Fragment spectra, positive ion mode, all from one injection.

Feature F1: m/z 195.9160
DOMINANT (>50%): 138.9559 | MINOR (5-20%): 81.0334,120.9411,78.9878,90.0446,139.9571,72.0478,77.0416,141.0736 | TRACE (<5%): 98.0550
Reads as inorganic or metal-containing ion. tR 3.9 min.

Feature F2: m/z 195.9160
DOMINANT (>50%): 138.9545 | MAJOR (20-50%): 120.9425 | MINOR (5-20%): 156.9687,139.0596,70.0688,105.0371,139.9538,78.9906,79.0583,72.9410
Reads as inorganic or metal-containing ion. tR 4.0 min.

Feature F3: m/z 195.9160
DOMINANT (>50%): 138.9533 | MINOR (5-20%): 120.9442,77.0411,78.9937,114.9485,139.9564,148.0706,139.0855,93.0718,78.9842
Reads as inorganic or metal-containing ion. A better scan would help confirm this. tR 4.1 min.

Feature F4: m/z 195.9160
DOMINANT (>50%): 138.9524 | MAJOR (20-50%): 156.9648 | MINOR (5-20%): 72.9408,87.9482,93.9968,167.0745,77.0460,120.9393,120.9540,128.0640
Reads as inorganic or metal-containing ion. A better scan would help confirm this. tR 4.2 min.

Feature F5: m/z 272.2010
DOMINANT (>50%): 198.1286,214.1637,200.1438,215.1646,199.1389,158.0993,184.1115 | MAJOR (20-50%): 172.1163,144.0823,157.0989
Low-mass fragments fit 144.0823 C10H10N+. tR 4.2 min.

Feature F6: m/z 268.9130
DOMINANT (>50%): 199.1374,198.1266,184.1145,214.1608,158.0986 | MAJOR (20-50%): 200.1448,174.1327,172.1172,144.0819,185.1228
No confident match or formula. tR 4.2 min.

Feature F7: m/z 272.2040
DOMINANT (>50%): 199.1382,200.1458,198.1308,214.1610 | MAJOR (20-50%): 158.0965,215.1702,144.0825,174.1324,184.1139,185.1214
Low-mass fragments fit 144.0825 C10H10N+. tR 4.3 min.

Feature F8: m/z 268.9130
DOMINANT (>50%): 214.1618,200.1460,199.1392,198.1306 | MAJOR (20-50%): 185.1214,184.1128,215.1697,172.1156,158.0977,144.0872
Unassigned. tR 4.3 min.

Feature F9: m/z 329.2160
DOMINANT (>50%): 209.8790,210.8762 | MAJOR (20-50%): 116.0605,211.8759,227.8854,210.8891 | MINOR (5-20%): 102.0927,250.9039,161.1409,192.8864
Low-mass fragments fit 161.1409 C6H17N4O+, 102.0927 C5H12NO+. tR 4.3 min.

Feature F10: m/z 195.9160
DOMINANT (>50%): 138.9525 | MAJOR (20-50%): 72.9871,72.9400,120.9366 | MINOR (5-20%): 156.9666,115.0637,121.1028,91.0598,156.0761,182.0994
Reads as inorganic or metal-containing ion. A better scan would help confirm this. tR 4.3 min.

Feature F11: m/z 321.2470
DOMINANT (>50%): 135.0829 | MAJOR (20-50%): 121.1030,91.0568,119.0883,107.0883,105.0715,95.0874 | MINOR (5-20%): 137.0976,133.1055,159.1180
No annotation. tR 4.5 min.

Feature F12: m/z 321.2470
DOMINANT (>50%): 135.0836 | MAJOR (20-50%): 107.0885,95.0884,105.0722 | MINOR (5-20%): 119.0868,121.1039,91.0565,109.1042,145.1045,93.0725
Low-mass fragments fit 119.0868 C9H11+. tR 4.5 min.

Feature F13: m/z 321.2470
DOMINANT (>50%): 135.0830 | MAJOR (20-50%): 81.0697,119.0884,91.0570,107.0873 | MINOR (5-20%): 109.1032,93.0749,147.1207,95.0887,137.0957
Low-mass fragments fit 81.0697 C6H9+. tR 4.5 min.

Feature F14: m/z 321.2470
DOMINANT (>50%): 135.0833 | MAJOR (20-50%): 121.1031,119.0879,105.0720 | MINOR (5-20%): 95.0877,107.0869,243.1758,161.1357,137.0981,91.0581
Low-mass fragments fit 107.0869 C8H11+. tR 4.6 min.

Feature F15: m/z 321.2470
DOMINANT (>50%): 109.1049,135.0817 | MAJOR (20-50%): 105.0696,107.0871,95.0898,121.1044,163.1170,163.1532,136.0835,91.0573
No annotation. tR 4.7 min.

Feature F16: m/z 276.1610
DOMINANT (>50%): 260.1306 [C15H18NO3+ (CH4 lost)] | MAJOR (20-50%): 186.0942,261.1370,276.1641 [C16H22NO3+ (precursor)],203.1344,187.1004 | MINOR (5-20%): 246.1154,202.1243 [C13H16NO+ (C3H6O2 lost)],133.9118,149.9086
Ion formula probably C16H22NO3+. A better scan would help confirm this. tR 4.9 min.

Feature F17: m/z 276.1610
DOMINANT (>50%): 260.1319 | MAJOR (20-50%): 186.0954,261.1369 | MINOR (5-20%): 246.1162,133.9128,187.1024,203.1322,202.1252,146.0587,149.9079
Ion formula probably C16H22NO3+. A better scan would help confirm this. Much of the strong signal is not assigned to this ion. tR 4.9 min.

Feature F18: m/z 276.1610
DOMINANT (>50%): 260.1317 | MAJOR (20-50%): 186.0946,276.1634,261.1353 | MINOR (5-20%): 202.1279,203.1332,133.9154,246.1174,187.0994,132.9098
Ion formula probably C16H22NO3+. A better scan would help confirm this. Much of the strong signal is not assigned to this ion. tR 4.9 min.

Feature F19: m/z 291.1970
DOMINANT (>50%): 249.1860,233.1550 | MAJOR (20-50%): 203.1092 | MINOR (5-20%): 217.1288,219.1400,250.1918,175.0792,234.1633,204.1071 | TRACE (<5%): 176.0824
Precursor loses C2H2O to 249.1860. Ranked ion formulas (unconfirmed): C18H27O3+ 0.55. Under C18H27O3+: fragment formulas: 249.1860 C16H25O2+, 233.1550 C15H21O2+, 219.1400 C14H19O2+. tR 4.9 min.

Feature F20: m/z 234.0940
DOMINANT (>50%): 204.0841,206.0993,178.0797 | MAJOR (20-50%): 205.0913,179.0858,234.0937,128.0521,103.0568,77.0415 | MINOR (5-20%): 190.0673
Ion formula probably C16H12NO+. This spectrum alone may not be enough to confirm it. tR 5.0 min.

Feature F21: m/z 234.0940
DOMINANT (>50%): 204.0834,178.0786 [C14H10+•],206.0982 [C15H12N+ (CO lost)] | MAJOR (20-50%): 205.0883,234.0943 [C16H12NO+ (precursor)],217.0901 [C16H11N+•],179.0867 [C14H11+ (C2HNO lost)],216.0813 [C16H10N+ (H2O lost)] | MINOR (5-20%): 180.0849,128.0496 [C9H6N+ (C7H6O lost)]
Ion formula probably C16H12NO+. This spectrum alone may not be enough to confirm it. tR 5.0 min.
Possible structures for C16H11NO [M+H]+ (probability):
  5,11-dihydrobenzo[b]carbazol-6-one, O=C1c2ccccc2Cc2c1[nH]c1ccccc21, p=0.13
  something else, p=0.87

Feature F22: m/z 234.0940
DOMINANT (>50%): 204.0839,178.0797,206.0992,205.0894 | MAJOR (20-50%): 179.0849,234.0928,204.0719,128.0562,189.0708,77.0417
Precursor loses CO to 206.0992, CH2O to 204.0839. tR 5.0 min.

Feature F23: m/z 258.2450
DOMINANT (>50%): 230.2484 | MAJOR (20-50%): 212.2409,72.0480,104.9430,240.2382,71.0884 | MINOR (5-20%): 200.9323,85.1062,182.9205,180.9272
The ion is C15H32NO2+. tR 5.4 min.

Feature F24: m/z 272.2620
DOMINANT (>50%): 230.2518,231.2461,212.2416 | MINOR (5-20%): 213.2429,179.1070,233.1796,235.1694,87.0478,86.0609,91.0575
Ion formula probably C16H34NO2+. A better scan would help confirm this. Much of the strong signal is not assigned to this ion. tR 5.6 min.

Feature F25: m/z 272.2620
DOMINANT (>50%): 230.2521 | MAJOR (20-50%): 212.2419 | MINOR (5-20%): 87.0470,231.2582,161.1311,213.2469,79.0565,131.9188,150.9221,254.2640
The ion is C16H34NO2+. A better scan would help confirm this. Much of the strong signal is not assigned to this ion. tR 5.6 min.

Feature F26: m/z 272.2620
DOMINANT (>50%): 230.2500 [C14H32NO+ (C2H2O lost)] | MAJOR (20-50%): 212.2408 | MINOR (5-20%): 86.0624,159.1050,135.0312,187.1367,231.2501,130.9112,132.9045,106.0751
Tentatively N-dodecyl-N-(2-hydroxyethyl)acetamide, CCCCCCCCCCCCN(CCO)C(C)=O or a related isomer (C16H33NO2, [M+H]+). A better scan would help confirm this. tR 5.6 min.
Possible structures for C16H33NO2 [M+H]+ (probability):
  N-dodecyl-N-(2-hydroxyethyl)acetamide, CCCCCCCCCCCCN(CCO)C(C)=O, p=0.57
  something else, p=0.43

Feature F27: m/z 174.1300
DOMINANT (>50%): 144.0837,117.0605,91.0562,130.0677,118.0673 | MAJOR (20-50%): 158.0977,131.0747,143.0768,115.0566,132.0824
Ion formula probably C12H16N+. A better scan would help confirm this. Much of the strong signal is not assigned to this ion. tR 5.7 min.

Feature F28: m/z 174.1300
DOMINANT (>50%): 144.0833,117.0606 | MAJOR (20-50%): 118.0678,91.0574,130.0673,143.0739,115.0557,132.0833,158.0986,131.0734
Likely formula C12H15N ([M+H]+, ion C12H16N+). Much of the strong signal is not assigned to this ion. tR 5.7 min.

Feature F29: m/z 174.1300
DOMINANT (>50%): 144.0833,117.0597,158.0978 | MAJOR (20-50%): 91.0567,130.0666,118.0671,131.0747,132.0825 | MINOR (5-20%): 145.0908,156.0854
Ion formula probably C12H16N+. A better scan would help confirm this. Much of the strong signal is not assigned to this ion. tR 5.7 min.

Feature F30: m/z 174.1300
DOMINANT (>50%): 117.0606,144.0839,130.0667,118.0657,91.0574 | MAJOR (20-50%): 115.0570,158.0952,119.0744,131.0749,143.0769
Ion formula probably C12H16N+. A better scan would help confirm this. Much of the strong signal is not assigned to this ion. tR 5.7 min.

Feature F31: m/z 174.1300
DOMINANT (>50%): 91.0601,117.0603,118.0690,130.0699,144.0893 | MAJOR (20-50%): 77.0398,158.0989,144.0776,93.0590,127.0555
Ion formula probably C12H16N+. A better scan would help confirm this. Much of the strong signal is not assigned to this ion. tR 5.8 min.

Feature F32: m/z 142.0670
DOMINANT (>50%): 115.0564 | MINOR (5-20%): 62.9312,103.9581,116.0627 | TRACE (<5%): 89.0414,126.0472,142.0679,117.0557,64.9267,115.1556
Ion formula probably C10H8N+. This spectrum alone may not be enough to confirm it. Much of the strong signal is not assigned to this ion. tR 5.8 min.

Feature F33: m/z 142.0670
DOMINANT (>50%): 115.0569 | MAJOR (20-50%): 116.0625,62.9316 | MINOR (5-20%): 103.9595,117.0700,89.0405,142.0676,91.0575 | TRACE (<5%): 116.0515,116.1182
Ion formula probably C10H8N+. This spectrum alone may not be enough to confirm it. Much of the strong signal is not assigned to this ion. tR 5.8 min.

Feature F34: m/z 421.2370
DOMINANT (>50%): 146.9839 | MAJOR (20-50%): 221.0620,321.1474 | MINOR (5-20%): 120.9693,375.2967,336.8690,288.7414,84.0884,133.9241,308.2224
The ion is C18H39NaO7P+. A better scan would help confirm this. tR 5.8 min.

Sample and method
Mass spectrometer: Xevo G2 Q-Tof
Preparation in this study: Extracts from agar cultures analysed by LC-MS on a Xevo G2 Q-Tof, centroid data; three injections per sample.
This injection: run type: medium control; medium: LB
Data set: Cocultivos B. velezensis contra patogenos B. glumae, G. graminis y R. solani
Tags: coculture
